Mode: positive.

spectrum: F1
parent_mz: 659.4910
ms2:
  81.069: 21.88  # C6H9+
  93.069: 25.24  # C7H9+
  95.085: 22.49  # C7H11+
  107.085: 21.02  # C8H11+
  121.101: 20.43  # C9H13+
  131.086: 20.31  # C10H11+
  135.116: 20.28  # C10H15+
  277.218: 22.22  # C18H29O2+
  301.218: 26.93  # C20H29O2+
  303.233: 40.16  # C20H31O2+
  305.249: 100.00  # C20H33O2+
  307.228: 56.20  # C19H31O3+
  315.233: 29.49  # C21H31O2+
  319.228: 28.17  # C20H31O3+
Assignment: Best ion formula, uncertain: C40H67O7+. Another ion of the same compound would help confirm this. Confidence 0.72. It comes off at 3.3 min.

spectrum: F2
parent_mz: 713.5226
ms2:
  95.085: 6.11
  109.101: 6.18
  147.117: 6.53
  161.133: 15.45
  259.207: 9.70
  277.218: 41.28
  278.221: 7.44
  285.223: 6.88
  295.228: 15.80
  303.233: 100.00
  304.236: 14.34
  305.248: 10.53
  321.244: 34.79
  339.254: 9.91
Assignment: Fragments with one fitting formula: 161.133 C12H17+, 147.117 C11H15+. It comes off at 3.3 min.

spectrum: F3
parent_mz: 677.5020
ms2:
  93.069: 7.86  # C7H9+
  95.085: 7.62  # C7H11+
  133.101: 7.49  # C10H13+
  161.132: 10.83  # C12H17+
  259.206: 7.95  # C18H27O+
  277.218: 34.38  # C18H29O2+
  285.223: 8.09  # C20H29O+
  295.228: 8.87  # C18H31O3+
  303.233: 100.00  # C20H31O2+
  304.237: 15.42
  305.248: 20.04  # C20H33O2+
  319.228: 16.56  # C20H31O3+
  321.244: 24.37  # C20H33O3+
  337.238: 8.86  # C20H33O4+
Assignment: Best ion formula, uncertain: C40H69O8+. Confidence 0.53. It comes off at 3.3 min.

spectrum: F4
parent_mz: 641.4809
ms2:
  95.085: 27.95  # C7H11+
  105.070: 28.98  # C8H9+
  107.086: 27.22  # C8H11+
  109.102: 18.55  # C8H13+
  133.099: 22.66
  135.117: 16.54  # C10H15+
  163.116: 20.52
  301.220: 49.88
  303.235: 100.00  # C20H31O2+
  305.249: 43.21  # C20H33O2+
  413.346: 40.87
  605.469: 25.93
  623.480: 34.91
  641.478: 24.84  # C40H65O6+ (precursor)
Assignment: Best ion formula, uncertain: C40H65O6+. Confidence 0.77. It comes off at 3.3 min.

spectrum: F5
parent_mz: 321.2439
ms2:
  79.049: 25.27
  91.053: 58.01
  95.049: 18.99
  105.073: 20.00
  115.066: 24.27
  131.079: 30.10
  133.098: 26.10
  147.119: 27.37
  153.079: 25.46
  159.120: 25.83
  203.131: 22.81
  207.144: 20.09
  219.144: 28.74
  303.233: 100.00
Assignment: Composition C20H33O3+; not identified further. Much of the strong signal is not assigned to this ion. It comes off at 3.3 min.

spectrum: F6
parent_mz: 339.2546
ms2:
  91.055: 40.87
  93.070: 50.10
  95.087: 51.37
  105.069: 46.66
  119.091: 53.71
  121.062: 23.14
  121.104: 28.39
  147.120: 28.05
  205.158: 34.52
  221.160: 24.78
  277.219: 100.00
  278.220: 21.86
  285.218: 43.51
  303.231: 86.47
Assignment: Composition C20H35O4+; not identified further. Much of the strong signal is not assigned to this ion. It comes off at 3.4 min.

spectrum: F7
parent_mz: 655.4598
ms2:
  105.069: 3.75
  117.070: 3.26
  131.085: 5.31  # C10H11+
  133.065: 4.02  # C9H9O+
  147.081: 3.68
  161.132: 4.01  # C12H17+
  173.133: 5.66  # C13H17+
  191.143: 3.40
  203.145: 5.89  # C14H19O+
  273.223: 12.79  # C19H29O+
  283.207: 8.00  # C20H27O+
  301.218: 100.00  # C20H29O2+
  302.221: 14.86
  319.228: 15.54  # C20H31O3+
Assignment: Best ion formula, uncertain: C40H63O7+. Another ion of the same compound would help confirm this. Confidence 0.73. It comes off at 3.9 min.

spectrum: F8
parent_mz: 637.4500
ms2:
  105.070: 6.90  # C8H9+
  117.071: 6.82  # C9H9+
  129.068: 4.60
  131.086: 8.67  # C10H11+
  133.064: 4.92  # C9H9O+
  143.087: 6.62
  161.135: 4.14
  187.116: 4.09
  203.142: 9.31  # C14H19O+
  273.226: 11.43
  283.206: 9.63  # C20H27O+
  301.218: 100.00  # C20H29O2+
  302.222: 14.37
  319.229: 11.04  # C20H31O3+
Assignment: Best ion formula, uncertain: C40H61O6+. Confidence 0.80. It comes off at 4.0 min.

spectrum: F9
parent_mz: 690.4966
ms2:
  131.087: 4.54
  133.065: 4.21  # C9H9O+
  147.080: 4.32  # C10H11O+
  173.133: 7.62  # C13H17+
  203.144: 8.11  # C14H19O+
  273.222: 11.28  # C19H29O+
  283.206: 9.33  # C20H27O+
  285.100: 5.41
  301.218: 100.00  # C20H29O2+
  302.219: 14.25
  319.228: 52.73  # C20H31O3+
  320.230: 4.61
  375.188: 8.00
  393.197: 19.32
Assignment: [2M+NH4]+ of C20H32O4; best candidate, uncertain: Prostaglandin A1, CCCCCC(O)C=CC1C=CC(=O)C1CCCCCCC(=O)O. Another ion of the same compound would help confirm this. Confidence 0.68. It comes off at 4.0 min.

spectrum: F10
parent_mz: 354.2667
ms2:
  91.056: 8.47  # C7H7+
  93.070: 7.21  # C7H9+
  105.070: 12.21  # C8H9+
  107.049: 6.33  # C7H7O+
  117.070: 6.90  # C9H9+
  129.074: 7.43
  131.087: 13.78  # C10H11+
  133.065: 11.41  # C9H9O+
  147.081: 12.52  # C10H11O+
  173.132: 7.91  # C13H17+
  273.221: 19.89  # C19H29O+
  283.205: 12.66  # C20H27O+
  301.217: 100.00  # C20H29O2+
  302.224: 12.67
Assignment: Likely Prostaglandin A1, CCCCCC(O)C=CC1C=CC(=O)C1CCCCCCC(=O)O (C20H32O4, [M+NH4]+). Confidence 0.75. It comes off at 4.0 min.
Ranked candidates for C20H32O4 [M+NH4]+: 0.75 Prostaglandin A1, CCCCCC(O)C=CC1C=CC(=O)C1CCCCCCC(=O)O | 0.14 Bicyclo Prostaglandin E1, CCCCC1C(=O)CCC2C(CCCCCCC(=O)O)C(=O)CC12 | 0.11 not listed

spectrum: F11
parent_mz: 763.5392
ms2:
  81.069: 2.75
  95.085: 3.25
  97.101: 1.67
  109.101: 2.31
  240.269: 3.14
  254.285: 4.88  # C17H36N+
  255.273: 2.19
  266.285: 21.04  # C18H36N+
  267.288: 3.47
  284.296: 100.00  # C18H38NO+
  285.299: 13.53
  364.261: 2.08
  382.274: 81.15
  383.277: 11.49
Assignment: A weak lead: SPBP 18:0;O2, C18H40NO5P, [2M+H]+. Another ion of the same compound would help confirm this. Confidence 0.64. It comes off at 4.4 min.

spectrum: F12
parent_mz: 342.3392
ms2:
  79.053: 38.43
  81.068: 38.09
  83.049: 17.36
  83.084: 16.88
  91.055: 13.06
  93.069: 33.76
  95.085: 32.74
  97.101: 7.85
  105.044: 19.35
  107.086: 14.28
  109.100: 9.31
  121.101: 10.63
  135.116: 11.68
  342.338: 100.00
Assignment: Formula candidates: C21H44NO2+ (85% of fragment height). If right, neutral C21H43NO2, [M+H]+. Under C21H44NO2+: main product ions: 135.116 C10H15+, 121.101 C9H13+, 109.100 C8H13+, 107.086 C8H11+, 97.101 C7H13+, 95.085 C7H11+, 93.069 C7H9+, 91.055 C7H7+, 83.084 C6H11+, 83.049 C5H7O+, 81.068 C6H9+, 79.053 C6H7+. It comes off at 4.8 min.

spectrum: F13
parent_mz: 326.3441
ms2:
  81.069: 31.13  # C6H9+
  83.085: 5.99  # C6H11+
  95.084: 17.36  # C7H11+
  96.086: 5.29
  97.101: 2.53  # C7H13+
  109.061: 4.69
  109.101: 14.28  # C8H13+
  111.116: 2.82  # C8H15+
  123.110: 7.17
  124.123: 2.80
  126.139: 2.43
  137.132: 4.25  # C10H17+
  249.250: 3.35
  326.343: 100.00  # C21H44NO+ (precursor)
Assignment: Best ion formula, uncertain: C21H44NO+. Confidence 0.85. It comes off at 5.2 min.

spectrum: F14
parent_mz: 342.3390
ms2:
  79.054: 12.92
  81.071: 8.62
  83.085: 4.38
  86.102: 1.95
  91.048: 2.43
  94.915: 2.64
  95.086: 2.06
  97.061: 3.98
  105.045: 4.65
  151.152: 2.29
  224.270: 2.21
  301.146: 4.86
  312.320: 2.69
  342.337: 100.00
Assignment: Composition C21H44NO2+; not identified further. This scan alone may not settle the call. It comes off at 5.3 min.

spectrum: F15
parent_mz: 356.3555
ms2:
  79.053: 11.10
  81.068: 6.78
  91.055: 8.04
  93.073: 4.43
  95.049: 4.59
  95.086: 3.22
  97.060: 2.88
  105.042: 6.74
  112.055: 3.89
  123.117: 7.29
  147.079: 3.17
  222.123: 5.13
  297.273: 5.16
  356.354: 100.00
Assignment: Fragments with one fitting formula: 123.117 C9H15+, 95.086 C7H11+, 91.055 C7H7+. It comes off at 5.4 min.

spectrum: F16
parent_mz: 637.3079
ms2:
  83.047: 18.35
  147.118: 48.32  # C11H15+
  161.136: 7.95
  169.074: 6.10
  239.049: 8.61
  295.109: 6.39
  337.025: 80.42
  338.026: 12.62
  393.088: 50.15  # C15H23O8P2+
  469.121: 5.48  # C21H27O8P2+
  525.180: 26.76  # C25H35O8P2+
  581.245: 100.00  # C29H43O8P2+
  582.244: 18.25
  637.309: 78.08  # C33H51O8P2+ (precursor)
Assignment: [M+H]+ of C33H50O8P2; best candidate, uncertain: CC(C)(C)c1ccc(OP2(=O)OCC3(CO2)COP(=O)(Oc2ccc(C(C)(C)C)cc2C(C)(C)C)OC3)c(C(C)(C)C)c1. Confidence 0.61. It comes off at 6.5 min.
Ranked candidates for C33H50O8P2 [M+H]+: 0.61 CC(C)(C)c1ccc(OP2(=O)OCC3(CO2)COP(=O)(Oc2ccc(C(C)(C)C)cc2C(C)(C)C)OC3)c(C(C)(C)C)c1 | 0.39 not listed

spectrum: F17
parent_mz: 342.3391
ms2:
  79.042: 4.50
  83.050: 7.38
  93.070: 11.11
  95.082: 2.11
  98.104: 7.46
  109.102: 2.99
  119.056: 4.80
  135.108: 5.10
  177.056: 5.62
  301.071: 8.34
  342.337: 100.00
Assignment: Fragments with one fitting formula: 109.102 C8H13+, 93.070 C7H9+. It comes off at 8.7 min.

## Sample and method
Mass spectrometer: Maxis II HD
Preparation in this study: Commercial lipid standards diluted in solvent, 5 uL injected, positive ion mode on a Maxis II HD qTOF.
Study design: Commercial lipid standards and lipid mixtures (sphingolipids, gangliosides, ceramides, fatty acid methyl esters) were analysed by qTOF mass spectrometry to build a reference spectral library. There is no biological comparison.
Run type: standard
Method: positive mode, Maxis II HD qTOF
Study: Lipid standards and lipid mixtures
Repository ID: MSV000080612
